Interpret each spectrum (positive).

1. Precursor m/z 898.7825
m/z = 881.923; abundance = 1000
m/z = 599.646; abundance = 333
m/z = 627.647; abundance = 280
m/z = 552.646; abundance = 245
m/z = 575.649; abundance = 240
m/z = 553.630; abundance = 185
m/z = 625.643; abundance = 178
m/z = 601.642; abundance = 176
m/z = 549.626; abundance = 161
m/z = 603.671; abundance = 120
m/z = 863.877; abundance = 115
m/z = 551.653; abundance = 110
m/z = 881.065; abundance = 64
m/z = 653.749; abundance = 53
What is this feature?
Ion formula probably C57H104NO6+. Retention 4208 s.

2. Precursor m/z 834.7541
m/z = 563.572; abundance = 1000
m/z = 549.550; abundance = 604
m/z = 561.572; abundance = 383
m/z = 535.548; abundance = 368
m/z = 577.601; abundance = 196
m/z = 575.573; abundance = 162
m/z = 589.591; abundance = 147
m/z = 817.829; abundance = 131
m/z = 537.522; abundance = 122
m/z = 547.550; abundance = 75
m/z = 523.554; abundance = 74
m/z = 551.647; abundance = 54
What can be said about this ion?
Ion formula probably C52H100NO6+. Retention 4211 s.

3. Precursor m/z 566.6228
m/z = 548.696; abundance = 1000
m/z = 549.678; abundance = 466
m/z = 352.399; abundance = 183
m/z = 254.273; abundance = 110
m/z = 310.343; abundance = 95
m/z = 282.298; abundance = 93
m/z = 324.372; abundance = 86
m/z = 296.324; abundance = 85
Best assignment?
The ion is C38H80NO+. This scan alone may not settle the call. Retention 4217 s.

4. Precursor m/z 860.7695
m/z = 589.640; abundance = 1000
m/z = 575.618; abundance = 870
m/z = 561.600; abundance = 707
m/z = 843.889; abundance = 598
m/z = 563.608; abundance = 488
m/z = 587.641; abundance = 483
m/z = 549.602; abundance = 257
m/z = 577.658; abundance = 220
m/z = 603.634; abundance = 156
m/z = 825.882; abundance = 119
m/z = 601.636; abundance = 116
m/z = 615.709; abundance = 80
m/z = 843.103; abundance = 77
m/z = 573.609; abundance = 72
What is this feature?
Ion formula probably C54H102NO6+. Retention 4219 s.

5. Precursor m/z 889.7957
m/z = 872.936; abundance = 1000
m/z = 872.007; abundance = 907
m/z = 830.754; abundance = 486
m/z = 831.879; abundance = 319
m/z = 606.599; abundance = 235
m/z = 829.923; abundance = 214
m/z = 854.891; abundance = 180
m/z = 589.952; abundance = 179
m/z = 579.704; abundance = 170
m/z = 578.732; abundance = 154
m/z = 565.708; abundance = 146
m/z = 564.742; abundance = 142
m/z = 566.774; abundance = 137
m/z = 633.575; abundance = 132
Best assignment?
Ion formula probably C55H105N2O6+. Another ion of the same compound would help confirm this. Much of the strong signal is not assigned to this ion. Retention 4237 s.

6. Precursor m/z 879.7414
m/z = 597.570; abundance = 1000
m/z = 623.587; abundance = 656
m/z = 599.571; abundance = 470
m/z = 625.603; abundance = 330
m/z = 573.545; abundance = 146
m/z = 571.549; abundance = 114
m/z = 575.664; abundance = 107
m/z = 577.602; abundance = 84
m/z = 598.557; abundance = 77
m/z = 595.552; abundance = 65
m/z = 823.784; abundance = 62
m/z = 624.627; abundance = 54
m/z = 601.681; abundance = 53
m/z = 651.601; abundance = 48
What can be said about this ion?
The ion is C55H100NaO6+. This scan alone may not settle the call. Much of the strong signal is not assigned to this ion. Retention 4244 s.

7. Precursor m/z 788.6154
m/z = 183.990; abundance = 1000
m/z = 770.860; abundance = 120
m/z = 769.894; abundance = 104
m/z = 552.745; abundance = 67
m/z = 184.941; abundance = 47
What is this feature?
Ion formula probably C44H87NO8P+. This scan alone may not settle the call. Much of the strong signal is not assigned to this ion. Retention 4245 s.

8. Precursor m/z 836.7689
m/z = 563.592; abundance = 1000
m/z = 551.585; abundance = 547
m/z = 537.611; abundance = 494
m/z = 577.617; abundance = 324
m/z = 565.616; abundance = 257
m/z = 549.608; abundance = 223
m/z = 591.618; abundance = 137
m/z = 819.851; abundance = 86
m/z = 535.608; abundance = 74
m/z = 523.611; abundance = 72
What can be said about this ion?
The ion is C52H102NO6+. This scan alone may not settle the call. Retention 4247 s.

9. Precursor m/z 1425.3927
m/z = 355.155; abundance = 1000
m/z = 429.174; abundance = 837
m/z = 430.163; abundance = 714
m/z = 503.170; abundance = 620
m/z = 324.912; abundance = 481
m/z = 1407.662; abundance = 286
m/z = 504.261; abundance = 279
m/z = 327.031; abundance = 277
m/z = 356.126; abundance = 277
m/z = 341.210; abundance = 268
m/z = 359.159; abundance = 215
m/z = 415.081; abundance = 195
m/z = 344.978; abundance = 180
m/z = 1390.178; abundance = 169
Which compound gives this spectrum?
Likely siloxane background ion. This scan alone may not settle the call. Confidence 0.93. Retention 4253 s.

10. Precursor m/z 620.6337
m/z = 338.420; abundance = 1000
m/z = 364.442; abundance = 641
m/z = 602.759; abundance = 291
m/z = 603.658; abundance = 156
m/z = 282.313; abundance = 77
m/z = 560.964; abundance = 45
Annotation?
The ion is C41H82NO2+. This scan alone may not settle the call. Much of the strong signal is not assigned to this ion. Retention 4254 s.

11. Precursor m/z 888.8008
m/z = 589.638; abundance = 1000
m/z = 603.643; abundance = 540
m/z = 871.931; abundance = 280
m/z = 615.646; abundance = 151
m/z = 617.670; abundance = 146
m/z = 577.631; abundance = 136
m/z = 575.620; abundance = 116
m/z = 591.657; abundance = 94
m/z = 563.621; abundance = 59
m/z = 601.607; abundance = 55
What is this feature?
The ion is C56H106NO6+. This scan alone may not settle the call. Retention 4258 s.

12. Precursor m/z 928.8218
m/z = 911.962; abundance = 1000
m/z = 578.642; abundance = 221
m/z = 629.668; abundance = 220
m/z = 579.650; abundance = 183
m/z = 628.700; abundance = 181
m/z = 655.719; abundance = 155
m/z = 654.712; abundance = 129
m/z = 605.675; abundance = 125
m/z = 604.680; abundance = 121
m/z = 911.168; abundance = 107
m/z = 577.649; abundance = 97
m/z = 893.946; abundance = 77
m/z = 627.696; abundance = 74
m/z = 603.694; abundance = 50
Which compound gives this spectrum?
The ion is C59H108NO6+. What was isolated is the M+2 isotope of that ion. Retention 4259 s.

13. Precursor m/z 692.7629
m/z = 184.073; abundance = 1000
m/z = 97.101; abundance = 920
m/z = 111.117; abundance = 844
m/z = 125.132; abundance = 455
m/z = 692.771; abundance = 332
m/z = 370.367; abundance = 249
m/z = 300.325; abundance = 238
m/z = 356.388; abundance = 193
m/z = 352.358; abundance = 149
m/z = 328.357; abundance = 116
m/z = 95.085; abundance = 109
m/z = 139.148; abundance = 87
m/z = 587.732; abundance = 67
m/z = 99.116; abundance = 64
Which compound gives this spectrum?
Small ions: 139.148 C10H19+, 125.132 C9H17+, 111.117 C8H15+, 99.116 C7H15+, 97.101 C7H13+, 95.085 C7H11+. Retention 4265 s.

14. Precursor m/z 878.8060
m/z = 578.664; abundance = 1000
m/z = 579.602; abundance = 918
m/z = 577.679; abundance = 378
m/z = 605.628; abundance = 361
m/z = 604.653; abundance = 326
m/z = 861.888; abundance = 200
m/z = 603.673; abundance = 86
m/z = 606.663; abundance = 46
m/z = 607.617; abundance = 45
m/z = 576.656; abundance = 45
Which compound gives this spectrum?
Ion formula probably C55H106NO6+. What was isolated is the M+2 isotope of that ion. Retention 4273 s.

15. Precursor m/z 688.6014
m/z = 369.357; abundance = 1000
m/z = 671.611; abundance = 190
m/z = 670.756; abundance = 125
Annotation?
Ion formula probably C47H78NO2+. Retention 4279 s.

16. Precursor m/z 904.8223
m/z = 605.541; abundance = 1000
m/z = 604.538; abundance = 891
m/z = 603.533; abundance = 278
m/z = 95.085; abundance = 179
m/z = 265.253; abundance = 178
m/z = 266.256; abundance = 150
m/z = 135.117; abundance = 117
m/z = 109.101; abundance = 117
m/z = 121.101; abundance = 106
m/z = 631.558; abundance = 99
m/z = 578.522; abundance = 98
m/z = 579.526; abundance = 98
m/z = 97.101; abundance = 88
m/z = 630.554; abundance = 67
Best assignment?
The ion is C57H108NO6+. What was isolated is the M+2 isotope of that ion. Retention 4279 s.

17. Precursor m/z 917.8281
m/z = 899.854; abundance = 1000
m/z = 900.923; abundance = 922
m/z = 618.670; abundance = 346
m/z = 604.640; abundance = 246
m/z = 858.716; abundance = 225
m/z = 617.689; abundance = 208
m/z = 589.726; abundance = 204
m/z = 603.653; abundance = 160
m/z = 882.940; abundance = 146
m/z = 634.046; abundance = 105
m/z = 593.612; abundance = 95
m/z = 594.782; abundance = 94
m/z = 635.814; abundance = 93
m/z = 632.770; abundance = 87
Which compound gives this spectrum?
Ion formula probably C57H109N2O6+. Another ion of the same compound would help confirm this. Much of the strong signal is not assigned to this ion. Retention 4284 s.

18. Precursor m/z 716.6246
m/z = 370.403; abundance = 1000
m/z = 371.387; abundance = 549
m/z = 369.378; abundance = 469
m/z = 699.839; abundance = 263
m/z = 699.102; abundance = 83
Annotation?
Ion formula probably C49H80NO2+. What was isolated is the M+2 isotope of that ion. Confidence 0.64. Retention 4299 s.

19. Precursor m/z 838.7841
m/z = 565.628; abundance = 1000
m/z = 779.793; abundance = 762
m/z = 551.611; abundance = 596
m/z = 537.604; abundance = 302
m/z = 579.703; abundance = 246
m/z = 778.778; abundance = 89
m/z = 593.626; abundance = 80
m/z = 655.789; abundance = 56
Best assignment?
Ion formula probably C52H104NO6+. Retention 4302 s.
Peak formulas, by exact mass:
  551.611 = C38H79O+
  565.628 = C39H81O+

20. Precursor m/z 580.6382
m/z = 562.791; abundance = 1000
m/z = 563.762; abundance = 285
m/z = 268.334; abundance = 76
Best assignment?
Likely inorganic or metal-containing ion. This scan alone may not settle the call. Confidence 0.78. Retention 4303 s.

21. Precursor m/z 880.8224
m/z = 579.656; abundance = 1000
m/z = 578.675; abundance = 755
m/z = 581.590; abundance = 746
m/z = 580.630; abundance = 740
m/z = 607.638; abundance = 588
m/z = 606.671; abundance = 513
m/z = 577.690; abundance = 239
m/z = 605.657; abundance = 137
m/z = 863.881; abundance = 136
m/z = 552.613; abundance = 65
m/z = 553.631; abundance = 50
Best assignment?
Ion formula probably C55H108NO6+. What was isolated is the M+2 isotope of that ion. Retention 4312 s.

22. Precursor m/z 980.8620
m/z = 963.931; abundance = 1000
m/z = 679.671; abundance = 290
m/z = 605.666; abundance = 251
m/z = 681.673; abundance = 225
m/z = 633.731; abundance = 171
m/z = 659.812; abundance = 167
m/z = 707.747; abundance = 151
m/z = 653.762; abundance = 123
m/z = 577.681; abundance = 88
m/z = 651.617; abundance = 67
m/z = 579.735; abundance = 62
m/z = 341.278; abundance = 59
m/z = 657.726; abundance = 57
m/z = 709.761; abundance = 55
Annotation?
Ion formula probably C63H114NO6+. Retention 4316 s.

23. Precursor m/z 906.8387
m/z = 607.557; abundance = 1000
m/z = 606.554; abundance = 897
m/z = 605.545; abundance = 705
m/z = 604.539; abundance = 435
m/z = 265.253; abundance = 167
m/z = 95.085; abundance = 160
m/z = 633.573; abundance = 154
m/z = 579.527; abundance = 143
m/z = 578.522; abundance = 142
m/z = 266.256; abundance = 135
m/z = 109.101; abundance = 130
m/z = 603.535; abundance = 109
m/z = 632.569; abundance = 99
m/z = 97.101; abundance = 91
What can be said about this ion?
The ion is C57H110NO6+. What was isolated is the M+2 isotope of that ion. Retention 4316 s.

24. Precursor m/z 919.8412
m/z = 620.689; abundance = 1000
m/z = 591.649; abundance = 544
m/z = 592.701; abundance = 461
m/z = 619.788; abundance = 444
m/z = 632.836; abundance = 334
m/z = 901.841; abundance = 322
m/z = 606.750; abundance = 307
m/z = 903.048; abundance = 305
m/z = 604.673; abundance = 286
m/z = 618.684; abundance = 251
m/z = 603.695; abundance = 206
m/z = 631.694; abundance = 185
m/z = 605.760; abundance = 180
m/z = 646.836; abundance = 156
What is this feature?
Ion formula probably C57H111N2O6+. Another ion of the same compound would help confirm this. Retention 4325 s.

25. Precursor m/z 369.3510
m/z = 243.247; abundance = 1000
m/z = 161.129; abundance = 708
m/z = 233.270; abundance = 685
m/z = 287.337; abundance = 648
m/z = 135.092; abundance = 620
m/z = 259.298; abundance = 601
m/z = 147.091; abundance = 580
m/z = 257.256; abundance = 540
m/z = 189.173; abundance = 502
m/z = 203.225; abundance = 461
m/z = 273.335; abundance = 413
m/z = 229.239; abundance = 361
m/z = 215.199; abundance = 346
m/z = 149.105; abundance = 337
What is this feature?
The ion is C27H45+. This scan alone may not settle the call. Much of the strong signal is not assigned to this ion. Retention 4328 s.

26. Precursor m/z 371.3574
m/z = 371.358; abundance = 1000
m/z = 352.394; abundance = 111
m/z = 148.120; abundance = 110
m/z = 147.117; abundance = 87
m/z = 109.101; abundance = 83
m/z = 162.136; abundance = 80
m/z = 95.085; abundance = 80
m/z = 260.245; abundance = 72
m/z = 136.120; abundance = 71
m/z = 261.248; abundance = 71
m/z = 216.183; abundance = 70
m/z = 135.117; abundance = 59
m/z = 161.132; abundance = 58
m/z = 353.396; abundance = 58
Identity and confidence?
Ion formula probably C27H45+. What was isolated is the M+2 isotope of that ion. Retention 4331 s.

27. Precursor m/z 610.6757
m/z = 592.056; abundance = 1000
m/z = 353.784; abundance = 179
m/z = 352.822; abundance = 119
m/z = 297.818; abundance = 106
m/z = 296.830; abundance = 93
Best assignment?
Likely inorganic or metal-containing ion. Confidence 0.65. Retention 4337 s.

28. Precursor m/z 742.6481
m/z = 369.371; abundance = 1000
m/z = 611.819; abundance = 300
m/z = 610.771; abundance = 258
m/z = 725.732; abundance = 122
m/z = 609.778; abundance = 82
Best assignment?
Probably CE 24:6, C51H80O2, as [M+NH4]+. This scan alone may not settle the call. Confidence 0.73. Retention 4339 s.
Peak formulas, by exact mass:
  369.371 = C24H49O2+

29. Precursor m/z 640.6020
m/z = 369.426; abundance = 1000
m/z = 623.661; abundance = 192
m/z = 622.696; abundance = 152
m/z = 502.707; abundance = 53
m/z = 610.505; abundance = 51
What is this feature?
Ion formula probably C43H78NO2+. This scan alone may not settle the call. Much of the strong signal is not assigned to this ion. Retention 4342 s.

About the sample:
Sample origin: Homo sapiens
Mass spectrometer: LTQ Orbitrap Velos
Method: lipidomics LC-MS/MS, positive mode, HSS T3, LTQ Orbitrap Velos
Material: primary lung fibroblasts
Time: 48 h
Treatment: icMERS-CoV infection
Project: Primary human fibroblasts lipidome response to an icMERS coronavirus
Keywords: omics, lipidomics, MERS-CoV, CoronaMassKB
